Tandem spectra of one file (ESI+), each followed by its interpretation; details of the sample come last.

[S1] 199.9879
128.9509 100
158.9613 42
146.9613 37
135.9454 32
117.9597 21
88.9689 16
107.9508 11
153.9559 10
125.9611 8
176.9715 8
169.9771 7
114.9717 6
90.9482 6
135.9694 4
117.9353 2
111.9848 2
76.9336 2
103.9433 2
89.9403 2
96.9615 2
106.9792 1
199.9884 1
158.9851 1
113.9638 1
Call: Likely inorganic or metal-containing ion. Confidence 0.80. Eluted at 6.4 min.

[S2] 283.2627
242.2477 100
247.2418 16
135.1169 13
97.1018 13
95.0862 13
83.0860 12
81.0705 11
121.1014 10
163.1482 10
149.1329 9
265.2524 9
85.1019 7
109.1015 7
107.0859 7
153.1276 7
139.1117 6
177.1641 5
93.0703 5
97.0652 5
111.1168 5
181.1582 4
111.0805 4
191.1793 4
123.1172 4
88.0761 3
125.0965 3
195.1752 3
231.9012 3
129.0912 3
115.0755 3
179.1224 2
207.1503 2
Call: The ion is C18H35O2+. Much of the strong signal is not assigned to this ion. Eluted at 6.8 min.

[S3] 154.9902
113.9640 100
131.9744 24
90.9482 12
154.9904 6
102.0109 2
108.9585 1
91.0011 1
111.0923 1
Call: Likely inorganic or metal-containing ion. Confidence 0.80. Eluted at 7.1 min.

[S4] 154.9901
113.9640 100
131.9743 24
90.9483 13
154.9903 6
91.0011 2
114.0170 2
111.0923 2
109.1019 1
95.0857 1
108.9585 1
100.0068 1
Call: Likely inorganic or metal-containing ion. Confidence 0.80. Eluted at 7.4 min.

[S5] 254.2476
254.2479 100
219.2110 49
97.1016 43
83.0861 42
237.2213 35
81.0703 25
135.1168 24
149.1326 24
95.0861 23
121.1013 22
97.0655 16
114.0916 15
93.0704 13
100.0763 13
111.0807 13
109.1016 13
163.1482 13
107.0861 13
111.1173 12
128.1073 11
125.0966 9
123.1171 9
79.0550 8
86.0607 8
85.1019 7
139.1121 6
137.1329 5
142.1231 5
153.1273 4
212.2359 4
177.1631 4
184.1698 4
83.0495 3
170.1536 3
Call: Ion C16H32NO+, likely [M+H]+ of C16H31NO; structure open. Likely class: Fatty Acyls. Confidence 0.74. Eluted at 6.8 min.
Fragment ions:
  79.0550 = C6H7+
  81.0703 = C6H9+
  83.0495 = C5H7O+
  83.0861 = C6H11+
  85.1019 = C6H13+
  86.0607 = C4H8NO+
  93.0704 = C7H9+
  95.0861 = C7H11+
  97.0655 = C6H9O+
  97.1016 = C7H13+
  100.0763 = C5H10NO+
  107.0861 = C8H11+
  109.1016 = C8H13+
  111.0807 = C7H11O+
  111.1173 = C8H15+
  114.0916 = C6H12NO+
  123.1171 = C9H15+
  125.0966 = C8H13O+
  128.1073 = C7H14NO+
  137.1329 = C10H17+
  139.1121 = C9H15O+
  142.1231 = C8H16NO+
  153.1273 = C10H17O+
  170.1536 = C10H20NO+ (C6H12 lost)
  177.1631 = C13H21+ (C3H11NO lost)
  184.1698 = C11H22NO+ (C5H10 lost)
  219.2110 = C16H27+ (H2O + NH3 lost)
  237.2213 = C16H29O+ (NH3 lost)
  254.2479 = precursor

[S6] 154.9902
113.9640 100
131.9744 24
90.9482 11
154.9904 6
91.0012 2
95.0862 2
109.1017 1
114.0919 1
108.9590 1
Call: Likely inorganic or metal-containing ion. Confidence 0.80. Eluted at 6.4 min.

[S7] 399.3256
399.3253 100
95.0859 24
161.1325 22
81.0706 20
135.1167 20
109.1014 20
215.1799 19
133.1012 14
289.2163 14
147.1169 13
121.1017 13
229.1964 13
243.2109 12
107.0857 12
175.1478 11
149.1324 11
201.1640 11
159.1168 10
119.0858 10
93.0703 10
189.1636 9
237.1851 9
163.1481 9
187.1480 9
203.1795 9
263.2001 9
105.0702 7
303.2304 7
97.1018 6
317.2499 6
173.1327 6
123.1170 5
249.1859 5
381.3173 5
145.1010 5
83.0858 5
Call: Ion C27H43O2+, likely [M+H-2H2O]+ of C27H46O4; structure open. Likely class: Steroids and steroid derivatives. Confidence 0.75. Eluted at 6.6 min.
Fragment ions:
  81.0706 = C6H9+
  83.0858 = C6H11+
  93.0703 = C7H9+
  95.0859 = C7H11+
  97.1018 = C7H13+
  105.0702 = C8H9+
  107.0857 = C8H11+
  109.1014 = C8H13+
  119.0858 = C9H11+
  123.1170 = C9H15+
  133.1012 = C10H13+
  145.1010 = C11H13+
  147.1169 = C11H15+
  149.1324 = C11H17+
  159.1168 = C12H15+
  161.1325 = C12H17+
  163.1481 = C12H19+
  173.1327 = C13H17+
  175.1478 = C13H19+
  187.1480 = C14H19+
  189.1636 = C14H21+
  201.1640 = C15H21+
  203.1795 = C15H23+
  215.1799 = C16H23+
  237.1851 = C15H25O2+
  243.2109 = C18H27+
  249.1859 = C16H25O2+
  263.2001 = C17H27O2+
  289.2163 = C19H29O2+
  399.3253 = precursor
Ranked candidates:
  3beta,7beta-Dihydroxy-5beta-cholestan-26-oic acid, CC(CCCC(C)C1CCC2C3C(O)CC4CC(O)CCC4(C)C3CCC12C)C(=O)O as [M+H-2H2O]+: 0.21
  3-hydroxy-5-cholestenoic acid, CC(CCCC(C)C1CCC2C3CC=C4CC(O)CCC4(C)C3CCC12C)C(=O)O as [M+H-H2O]+: 0.20
  none of these: 0.59

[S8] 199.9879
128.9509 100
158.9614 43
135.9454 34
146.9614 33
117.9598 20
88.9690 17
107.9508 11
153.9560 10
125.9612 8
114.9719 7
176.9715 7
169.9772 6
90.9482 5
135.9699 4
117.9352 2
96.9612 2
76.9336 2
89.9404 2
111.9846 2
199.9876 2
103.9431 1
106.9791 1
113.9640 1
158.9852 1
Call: Likely inorganic or metal-containing ion. Confidence 0.80. Eluted at 6.3 min.

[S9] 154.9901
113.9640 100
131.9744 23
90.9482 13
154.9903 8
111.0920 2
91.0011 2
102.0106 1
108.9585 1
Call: Likely inorganic or metal-containing ion. Confidence 0.80. Eluted at 7.3 min.

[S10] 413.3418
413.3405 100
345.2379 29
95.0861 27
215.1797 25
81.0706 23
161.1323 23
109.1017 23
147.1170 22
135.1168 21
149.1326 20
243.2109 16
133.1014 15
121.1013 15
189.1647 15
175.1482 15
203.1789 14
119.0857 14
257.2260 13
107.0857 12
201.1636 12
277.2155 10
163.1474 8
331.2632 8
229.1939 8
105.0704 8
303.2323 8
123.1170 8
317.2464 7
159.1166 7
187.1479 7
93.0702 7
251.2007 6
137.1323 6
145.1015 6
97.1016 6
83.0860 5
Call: The ion is C28H45O2+. Likely class: Steroids and steroid derivatives. Confidence 1.00. Eluted at 6.7 min.
Fragment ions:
  81.0706 = C6H9+
  83.0860 = C6H11+
  93.0702 = C7H9+
  95.0861 = C7H11+
  97.1016 = C7H13+
  105.0704 = C8H9+
  107.0857 = C8H11+
  109.1017 = C8H13+
  119.0857 = C9H11+
  123.1170 = C9H15+
  133.1014 = C10H13+
  137.1323 = C10H17+
  145.1015 = C11H13+
  147.1170 = C11H15+
  149.1326 = C11H17+
  159.1166 = C12H15+
  161.1323 = C12H17+
  163.1474 = C12H19+
  175.1482 = C13H19+
  187.1479 = C14H19+
  189.1647 = C14H21+
  201.1636 = C15H21+
  203.1789 = C15H23+
  215.1797 = C16H23+
  243.2109 = C18H27+
  251.2007 = C16H27O2+
  257.2260 = C19H29+
  303.2323 = C20H31O2+
  331.2632 = C22H35O2+ (C6H10 lost)
  413.3405 = precursor

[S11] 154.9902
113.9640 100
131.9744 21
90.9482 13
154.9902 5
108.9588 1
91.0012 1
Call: Likely inorganic or metal-containing ion. Confidence 0.80. Eluted at 6.7 min.

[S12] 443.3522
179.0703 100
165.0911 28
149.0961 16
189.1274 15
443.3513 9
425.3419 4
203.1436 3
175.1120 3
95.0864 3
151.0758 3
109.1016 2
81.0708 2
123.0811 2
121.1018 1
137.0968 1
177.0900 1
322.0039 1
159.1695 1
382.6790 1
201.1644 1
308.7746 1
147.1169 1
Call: The ion is C29H47O3+. Likely class: Prenol lipids. This scan alone may not settle the call. Confidence 0.96. Eluted at 7.0 min.
Fragment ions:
  149.0961 = C10H13O+
  165.0911 = C10H13O2+
  179.0703 = C10H11O3+
  189.1274 = C13H17O+
  425.3419 = C29H45O2+ (H2O lost)
  443.3513 = precursor

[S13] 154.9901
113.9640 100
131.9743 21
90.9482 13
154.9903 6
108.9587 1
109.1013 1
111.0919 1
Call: Reads as iron adduct ion (FeC4H7N2O+). Confidence 0.86. Eluted at 6.6 min.

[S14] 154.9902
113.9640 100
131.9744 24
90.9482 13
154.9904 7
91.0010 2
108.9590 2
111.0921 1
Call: Likely inorganic or metal-containing ion. Confidence 0.80. Eluted at 6.9 min.

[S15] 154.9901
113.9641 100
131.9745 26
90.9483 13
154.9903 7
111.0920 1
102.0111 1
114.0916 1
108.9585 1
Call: Likely inorganic or metal-containing ion. Confidence 0.80. Eluted at 7.2 min.

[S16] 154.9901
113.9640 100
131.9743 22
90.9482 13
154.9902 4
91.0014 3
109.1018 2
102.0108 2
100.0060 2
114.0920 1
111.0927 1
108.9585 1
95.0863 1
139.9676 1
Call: Likely inorganic or metal-containing ion. Confidence 0.80. Eluted at 6.5 min.

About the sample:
Sample origin: Mus musculus
Mass spectrometer: Q Exactive
Time: day 47
Health: healthy
Material: feces
Method: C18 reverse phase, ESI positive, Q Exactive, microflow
Extract: methanol-water (4:1)
Treatment: normal diet (control)
Data set: 09182020 Mouse diet study microflow
Tags: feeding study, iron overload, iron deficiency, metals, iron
